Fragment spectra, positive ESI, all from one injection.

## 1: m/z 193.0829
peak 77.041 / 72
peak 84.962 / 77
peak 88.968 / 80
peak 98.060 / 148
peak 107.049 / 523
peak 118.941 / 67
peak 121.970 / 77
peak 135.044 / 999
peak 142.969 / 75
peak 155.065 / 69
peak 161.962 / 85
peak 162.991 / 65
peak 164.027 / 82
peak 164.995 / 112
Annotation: Tentative composition C9H14NaO3+. A better scan would help confirm this. Retention 2.4 min.

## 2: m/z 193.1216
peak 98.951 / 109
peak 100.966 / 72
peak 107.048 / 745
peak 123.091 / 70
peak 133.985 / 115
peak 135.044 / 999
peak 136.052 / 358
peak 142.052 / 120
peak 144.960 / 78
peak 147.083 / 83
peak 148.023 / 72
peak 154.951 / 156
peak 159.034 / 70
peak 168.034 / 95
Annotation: Tentative composition C12H17O2+. Estimated probability 0.57. Retention 3.5 min.
Peak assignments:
m/z 135.044 C8H7O2+ (C4H10 lost)
m/z 136.052 C8H8O2+•

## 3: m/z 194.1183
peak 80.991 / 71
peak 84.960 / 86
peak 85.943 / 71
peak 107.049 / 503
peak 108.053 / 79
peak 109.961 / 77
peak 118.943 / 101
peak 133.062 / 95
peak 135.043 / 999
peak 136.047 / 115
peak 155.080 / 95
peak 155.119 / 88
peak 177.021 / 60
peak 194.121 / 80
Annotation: Tentative composition C11H16NO2+. A better scan would help confirm this. Estimated probability 0.90. Retention 3.4 min.
Peak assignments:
m/z 107.049 C7H7O+ (C4H9NO lost)
m/z 135.043 C8H7O2+ (C3H9N lost)

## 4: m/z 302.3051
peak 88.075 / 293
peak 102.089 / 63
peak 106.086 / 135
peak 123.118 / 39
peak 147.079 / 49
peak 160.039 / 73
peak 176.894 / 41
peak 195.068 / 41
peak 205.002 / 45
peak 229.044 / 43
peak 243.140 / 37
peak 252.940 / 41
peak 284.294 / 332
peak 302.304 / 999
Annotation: Ion formula C18H40NO2+; adduct and structure open. Estimated probability 0.99. Retention 5.1 min.
Chance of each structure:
stearic acid, CCCCCCCCCCCCCCCCCC(=O)O as [M+NH4]+: 0.30
2,2'-(Tetradecylimino)diethanol, CCCCCCCCCCCCCCN(CCO)CCO as [M+H]+: 0.06
something else: 0.64
Peak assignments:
m/z 88.075 C4H10NO+
m/z 106.086 C4H12NO2+
m/z 284.294 C18H38NO+ (H2O lost)
m/z 302.304 C18H40NO2+ precursor

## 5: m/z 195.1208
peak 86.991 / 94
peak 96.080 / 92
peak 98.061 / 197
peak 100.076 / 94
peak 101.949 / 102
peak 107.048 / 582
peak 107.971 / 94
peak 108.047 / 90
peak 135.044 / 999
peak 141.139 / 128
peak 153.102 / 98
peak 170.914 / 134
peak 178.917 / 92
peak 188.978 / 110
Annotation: Tentative composition C11H16NO2+. The selected precursor is its M+1 isotope peak. Estimated probability 0.67. Retention 1.4 min.

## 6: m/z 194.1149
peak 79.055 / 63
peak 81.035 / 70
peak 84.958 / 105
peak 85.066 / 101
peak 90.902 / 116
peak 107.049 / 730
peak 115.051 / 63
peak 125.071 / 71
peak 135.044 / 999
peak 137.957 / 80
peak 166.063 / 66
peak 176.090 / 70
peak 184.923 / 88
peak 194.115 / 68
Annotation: Small ions: 125.071 C6H9N2O+. No formula scored well. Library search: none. Retention 4.3 min.

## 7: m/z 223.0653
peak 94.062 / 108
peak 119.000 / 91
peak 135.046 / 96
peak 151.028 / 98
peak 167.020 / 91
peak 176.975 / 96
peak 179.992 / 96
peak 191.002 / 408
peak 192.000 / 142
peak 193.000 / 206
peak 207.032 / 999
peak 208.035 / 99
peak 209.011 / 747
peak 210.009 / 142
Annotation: Tentative composition C9H19S3+. A better scan would help confirm this. Much of the strong signal is not assigned to this ion. Retention 4.5 min.

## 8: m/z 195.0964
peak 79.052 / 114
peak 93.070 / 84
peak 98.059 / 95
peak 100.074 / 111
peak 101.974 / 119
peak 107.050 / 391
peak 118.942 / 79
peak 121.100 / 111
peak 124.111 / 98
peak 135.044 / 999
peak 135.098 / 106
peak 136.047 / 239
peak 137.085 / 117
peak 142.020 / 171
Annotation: Small ions: 93.070 C7H9+. No formula scored well. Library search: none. Retention 2.3 min.

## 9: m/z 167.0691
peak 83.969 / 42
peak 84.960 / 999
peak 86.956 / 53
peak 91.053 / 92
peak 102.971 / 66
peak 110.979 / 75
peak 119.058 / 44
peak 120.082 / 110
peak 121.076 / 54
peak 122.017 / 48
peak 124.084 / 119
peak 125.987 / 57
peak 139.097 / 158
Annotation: Small ions: 121.076 C7H9N2+. No formula scored well. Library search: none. Retention 5.5 min.

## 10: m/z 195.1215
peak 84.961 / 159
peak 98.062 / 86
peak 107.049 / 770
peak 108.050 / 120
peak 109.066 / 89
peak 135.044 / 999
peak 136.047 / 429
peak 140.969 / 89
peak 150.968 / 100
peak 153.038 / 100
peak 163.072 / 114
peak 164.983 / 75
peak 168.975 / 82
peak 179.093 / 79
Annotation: Ion formula C11H16NO2+; adduct and structure open. The selected precursor is its M+1 isotope peak. Estimated probability 0.95. Retention 3.1 min.

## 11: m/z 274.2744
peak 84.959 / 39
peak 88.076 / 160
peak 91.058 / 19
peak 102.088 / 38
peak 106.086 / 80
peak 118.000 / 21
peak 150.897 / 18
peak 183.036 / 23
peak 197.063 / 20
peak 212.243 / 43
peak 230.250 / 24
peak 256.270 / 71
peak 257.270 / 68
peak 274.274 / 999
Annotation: [M+H]+ of C16H35NO2; a weak lead is Lauryldiethanolamine, CCCCCCCCCCCCN(CCO)CCO or something close to it. Retention 4.4 min.

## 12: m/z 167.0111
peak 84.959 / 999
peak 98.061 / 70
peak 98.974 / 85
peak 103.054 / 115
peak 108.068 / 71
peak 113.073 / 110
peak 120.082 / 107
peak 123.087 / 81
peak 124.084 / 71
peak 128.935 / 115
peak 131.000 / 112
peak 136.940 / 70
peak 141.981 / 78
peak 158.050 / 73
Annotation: No formula scored well. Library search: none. Retention 4.2 min.

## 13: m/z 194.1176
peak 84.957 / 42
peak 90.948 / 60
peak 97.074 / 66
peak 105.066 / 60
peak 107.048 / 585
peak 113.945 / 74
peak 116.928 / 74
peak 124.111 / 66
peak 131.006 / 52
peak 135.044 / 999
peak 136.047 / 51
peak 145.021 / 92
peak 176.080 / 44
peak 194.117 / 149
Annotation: Ion formula C11H16NO2+; adduct and structure open. A better scan would help confirm this. Estimated probability 0.98. Retention 5.0 min.
Chance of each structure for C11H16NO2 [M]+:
(4-carboxyphenyl)methyl-trimethylazanium, C[N+](C)(C)Cc1ccc(C(=O)O)cc1: 0.24
something else: 0.76
Peak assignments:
m/z 107.048 C7H7O+ (C4H9NO lost)
m/z 124.111 C8H14N+ (C3H2O2 lost)
m/z 135.044 C8H7O2+ (C3H9N lost)
m/z 194.117 C11H16NO2+ precursor

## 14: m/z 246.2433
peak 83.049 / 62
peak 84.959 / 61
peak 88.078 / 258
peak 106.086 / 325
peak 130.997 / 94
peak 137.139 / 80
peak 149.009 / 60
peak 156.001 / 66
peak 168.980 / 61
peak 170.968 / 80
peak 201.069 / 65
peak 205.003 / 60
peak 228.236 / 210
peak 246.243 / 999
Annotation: Ion formula C14H32NO2+; adduct and structure open. Retention 3.6 min.

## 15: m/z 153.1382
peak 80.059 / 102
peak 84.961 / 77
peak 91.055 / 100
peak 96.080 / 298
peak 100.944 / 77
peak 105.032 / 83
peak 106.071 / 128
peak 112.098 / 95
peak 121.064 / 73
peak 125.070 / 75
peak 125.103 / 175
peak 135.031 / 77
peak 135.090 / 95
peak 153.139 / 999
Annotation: Tentative composition C9H17N2+. Retention 2.3 min.

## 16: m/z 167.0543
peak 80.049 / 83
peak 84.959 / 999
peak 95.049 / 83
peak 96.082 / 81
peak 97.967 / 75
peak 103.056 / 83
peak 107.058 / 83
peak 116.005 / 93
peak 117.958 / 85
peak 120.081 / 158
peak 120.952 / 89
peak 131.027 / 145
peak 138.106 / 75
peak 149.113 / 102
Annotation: Small ions: 96.082 C6H10N+. No formula scored well. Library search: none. Retention 2.9 min.

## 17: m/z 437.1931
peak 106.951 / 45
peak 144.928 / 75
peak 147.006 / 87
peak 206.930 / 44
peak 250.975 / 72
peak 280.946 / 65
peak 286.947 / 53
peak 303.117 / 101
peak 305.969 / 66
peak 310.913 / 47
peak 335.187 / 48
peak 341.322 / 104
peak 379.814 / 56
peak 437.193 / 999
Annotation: Tentative composition C24H30NaO6+. A better scan would help confirm this. Retention 5.5 min.

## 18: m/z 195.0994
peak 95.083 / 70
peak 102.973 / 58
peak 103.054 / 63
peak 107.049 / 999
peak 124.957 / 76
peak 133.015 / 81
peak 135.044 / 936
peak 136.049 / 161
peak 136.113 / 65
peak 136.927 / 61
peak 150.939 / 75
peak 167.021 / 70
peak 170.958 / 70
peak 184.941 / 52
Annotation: No formula scored well. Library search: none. Retention 2.5 min.

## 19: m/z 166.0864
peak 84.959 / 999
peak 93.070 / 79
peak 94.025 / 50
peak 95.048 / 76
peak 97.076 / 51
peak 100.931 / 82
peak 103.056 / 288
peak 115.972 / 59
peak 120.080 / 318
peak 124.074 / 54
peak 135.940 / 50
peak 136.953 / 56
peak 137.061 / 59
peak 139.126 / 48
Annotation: Ion formula C9H12NO2+; adduct and structure open. A better scan would help confirm this. Much of the strong signal is not assigned to this ion. Retention 1.0 min.

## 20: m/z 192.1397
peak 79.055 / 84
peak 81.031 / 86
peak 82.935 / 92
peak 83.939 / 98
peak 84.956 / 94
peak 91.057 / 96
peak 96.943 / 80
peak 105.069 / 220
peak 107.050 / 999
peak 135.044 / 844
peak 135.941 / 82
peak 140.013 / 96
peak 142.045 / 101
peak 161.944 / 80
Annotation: Ion formula C12H18NO+; adduct and structure open. A better scan would help confirm this. Estimated probability 0.96. Retention 2.3 min.
Peak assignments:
m/z 105.069 C8H9+ (C4H9NO lost)
m/z 107.050 C7H7O+ (C5H11N lost)

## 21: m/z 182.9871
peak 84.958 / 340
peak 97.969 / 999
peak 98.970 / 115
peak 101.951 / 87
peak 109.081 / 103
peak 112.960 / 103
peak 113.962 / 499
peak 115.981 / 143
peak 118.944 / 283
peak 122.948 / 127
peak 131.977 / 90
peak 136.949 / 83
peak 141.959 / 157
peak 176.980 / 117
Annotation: Likely inorganic or metal-containing ion. Estimated probability 0.65. Retention 1.1 min.

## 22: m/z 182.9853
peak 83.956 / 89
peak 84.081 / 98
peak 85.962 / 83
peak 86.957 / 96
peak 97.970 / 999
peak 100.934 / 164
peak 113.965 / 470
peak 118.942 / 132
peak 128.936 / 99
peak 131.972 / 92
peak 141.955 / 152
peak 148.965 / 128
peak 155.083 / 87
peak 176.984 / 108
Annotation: Likely inorganic or metal-containing ion. Estimated probability 0.65. Retention 2.1 min.

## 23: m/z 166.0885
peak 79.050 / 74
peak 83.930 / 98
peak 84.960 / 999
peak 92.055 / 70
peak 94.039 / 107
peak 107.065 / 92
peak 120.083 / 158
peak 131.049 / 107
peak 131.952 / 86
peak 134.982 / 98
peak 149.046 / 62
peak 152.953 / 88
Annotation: Losses from the precursor: CH2O2 to 120.083. No formula scored well. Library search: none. Retention 1.9 min.

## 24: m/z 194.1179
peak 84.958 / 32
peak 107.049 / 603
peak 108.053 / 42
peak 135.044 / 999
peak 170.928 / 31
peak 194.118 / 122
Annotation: Ion formula C11H16NO2+; adduct and structure open. A better scan would help confirm this. Estimated probability 0.97. Retention 2.2 min.
Peak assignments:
m/z 107.049 C7H7O+ (C4H9NO lost)
m/z 135.044 C8H7O2+ (C3H9N lost)
m/z 194.118 C11H16NO2+ precursor

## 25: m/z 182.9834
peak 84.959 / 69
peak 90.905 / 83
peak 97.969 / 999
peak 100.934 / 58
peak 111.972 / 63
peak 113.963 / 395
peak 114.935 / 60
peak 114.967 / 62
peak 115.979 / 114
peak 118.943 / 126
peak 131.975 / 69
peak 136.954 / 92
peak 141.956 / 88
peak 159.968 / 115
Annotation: Likely inorganic or metal-containing ion. Estimated probability 0.80. Retention 1.4 min.

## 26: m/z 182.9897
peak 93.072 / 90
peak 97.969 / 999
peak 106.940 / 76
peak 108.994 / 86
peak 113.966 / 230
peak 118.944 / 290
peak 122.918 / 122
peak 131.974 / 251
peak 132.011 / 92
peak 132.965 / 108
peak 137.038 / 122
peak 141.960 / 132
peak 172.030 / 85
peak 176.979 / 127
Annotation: Likely inorganic or metal-containing ion. Estimated probability 0.65. Retention 1.1 min.

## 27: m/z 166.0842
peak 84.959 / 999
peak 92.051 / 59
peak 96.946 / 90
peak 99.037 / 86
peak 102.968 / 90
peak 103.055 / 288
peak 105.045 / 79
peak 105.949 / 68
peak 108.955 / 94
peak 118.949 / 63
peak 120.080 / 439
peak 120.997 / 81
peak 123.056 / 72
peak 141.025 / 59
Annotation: Losses from the precursor: CH2O2 to 120.080. Small ions: 120.080 C8H10N+, 105.045 C6H5N2+. No formula scored well. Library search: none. Retention 1.0 min.

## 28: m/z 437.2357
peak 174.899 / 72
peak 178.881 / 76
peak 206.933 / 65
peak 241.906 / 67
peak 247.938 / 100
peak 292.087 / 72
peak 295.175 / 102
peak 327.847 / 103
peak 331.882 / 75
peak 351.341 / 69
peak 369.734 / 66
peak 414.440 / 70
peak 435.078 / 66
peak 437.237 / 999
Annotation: Tentative composition C19H34N4NaO6+. Another ion of the same compound would help confirm this. Retention 2.5 min.

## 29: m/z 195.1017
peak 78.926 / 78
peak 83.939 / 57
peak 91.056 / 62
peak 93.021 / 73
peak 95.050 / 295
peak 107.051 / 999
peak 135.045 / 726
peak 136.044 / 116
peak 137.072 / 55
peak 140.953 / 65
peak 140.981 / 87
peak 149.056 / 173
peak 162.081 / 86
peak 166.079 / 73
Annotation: Ion formula C11H15O3+; adduct and structure open. A better scan would help confirm this. Much of the strong signal is not assigned to this ion. Retention 5.5 min.

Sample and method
Mass spectrometer: maXis
Run type: blank
Method: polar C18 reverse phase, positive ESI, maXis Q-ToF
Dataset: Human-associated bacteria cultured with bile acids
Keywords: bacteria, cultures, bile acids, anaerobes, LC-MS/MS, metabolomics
